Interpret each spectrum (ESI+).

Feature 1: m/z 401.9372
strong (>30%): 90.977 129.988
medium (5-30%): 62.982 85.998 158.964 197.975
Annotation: Likely inorganic or metal-containing ion. Estimated probability 0.80. It comes off at 12.5 min.

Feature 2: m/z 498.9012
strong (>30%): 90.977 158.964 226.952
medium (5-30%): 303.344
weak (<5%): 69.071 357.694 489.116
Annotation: Likely salt cluster ion: C7H3O10F6Na6+. Estimated probability 0.96. It comes off at 12.5 min.

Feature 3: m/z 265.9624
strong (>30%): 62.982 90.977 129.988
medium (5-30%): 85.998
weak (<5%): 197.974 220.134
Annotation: Likely inorganic or metal-containing ion. Estimated probability 0.80. It comes off at 12.5 min.

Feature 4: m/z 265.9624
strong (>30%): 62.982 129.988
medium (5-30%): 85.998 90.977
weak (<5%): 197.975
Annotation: Likely inorganic or metal-containing ion. Estimated probability 0.80. It comes off at 12.6 min.

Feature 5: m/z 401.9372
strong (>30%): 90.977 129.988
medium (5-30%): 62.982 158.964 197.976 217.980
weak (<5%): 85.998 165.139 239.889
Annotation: Likely inorganic or metal-containing ion. Estimated probability 0.80. It comes off at 12.6 min.

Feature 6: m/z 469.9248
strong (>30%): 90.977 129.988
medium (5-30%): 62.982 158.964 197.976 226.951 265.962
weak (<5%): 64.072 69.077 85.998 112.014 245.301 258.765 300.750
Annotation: Likely inorganic or metal-containing ion. Estimated probability 0.80. It comes off at 12.7 min.

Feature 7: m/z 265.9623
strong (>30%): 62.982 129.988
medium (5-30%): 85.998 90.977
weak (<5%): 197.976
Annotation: Likely inorganic or metal-containing ion. Estimated probability 0.80. It comes off at 12.7 min.

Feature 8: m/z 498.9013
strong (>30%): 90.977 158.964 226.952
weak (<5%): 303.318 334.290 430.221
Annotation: Likely salt cluster ion: C7H3O10F6Na6+. Estimated probability 0.96. It comes off at 12.7 min.

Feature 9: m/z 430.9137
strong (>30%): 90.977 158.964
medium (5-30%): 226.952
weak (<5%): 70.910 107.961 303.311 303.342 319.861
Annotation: Likely salt cluster ion: C6H6O12Na7+. Estimated probability 0.84. It comes off at 12.7 min.

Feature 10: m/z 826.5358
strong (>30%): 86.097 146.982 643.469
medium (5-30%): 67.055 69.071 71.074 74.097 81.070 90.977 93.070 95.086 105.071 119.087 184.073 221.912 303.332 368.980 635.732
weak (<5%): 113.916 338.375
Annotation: Ion C46H78NNaO8P+, likely [M+Na]+ of C46H78NO8P; structure open. Likely class: Glycerophospholipids. Estimated probability 0.81. It comes off at 12.7 min.
Peak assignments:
- 67.055 C5H7+
- 69.071 C5H9+
- 74.097 C4H12N+
- 81.070 C6H9+
- 86.097 C5H12N+
- 93.070 C7H9+
- 95.086 C7H11+
- 105.071 C8H9+
- 119.087 C9H11+
- 146.982 C2H5NaO4P+
- 643.469 C34H69NaO7P+

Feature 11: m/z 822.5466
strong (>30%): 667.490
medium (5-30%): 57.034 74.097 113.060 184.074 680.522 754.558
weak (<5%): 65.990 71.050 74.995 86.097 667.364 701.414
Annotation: Small ions: 113.060 C6H9O2+, 74.097 C4H12N+. It comes off at 12.7 min.

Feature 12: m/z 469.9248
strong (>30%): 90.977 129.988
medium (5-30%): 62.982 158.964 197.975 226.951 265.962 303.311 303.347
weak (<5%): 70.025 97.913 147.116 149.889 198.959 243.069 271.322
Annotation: Likely inorganic or metal-containing ion. Estimated probability 0.80. It comes off at 12.8 min.

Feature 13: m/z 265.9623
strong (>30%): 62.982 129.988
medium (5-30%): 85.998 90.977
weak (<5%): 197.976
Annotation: Likely inorganic or metal-containing ion. Estimated probability 0.80. It comes off at 12.8 min.

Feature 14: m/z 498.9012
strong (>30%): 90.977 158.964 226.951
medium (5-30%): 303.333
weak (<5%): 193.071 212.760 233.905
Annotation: Likely salt cluster ion: C7H3O10F6Na6+. Estimated probability 0.96. It comes off at 12.8 min.

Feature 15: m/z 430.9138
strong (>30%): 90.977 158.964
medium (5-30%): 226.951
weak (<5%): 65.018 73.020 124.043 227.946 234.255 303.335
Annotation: Likely salt cluster ion: C6H6O12Na7+. Estimated probability 0.84. It comes off at 12.8 min.

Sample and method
Source: Ulva
Acquired on: Q Exactive HF
Preparation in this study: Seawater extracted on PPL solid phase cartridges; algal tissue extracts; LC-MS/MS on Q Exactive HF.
Setting: kelp forest site 2
Material: algal tissue extract
Dataset: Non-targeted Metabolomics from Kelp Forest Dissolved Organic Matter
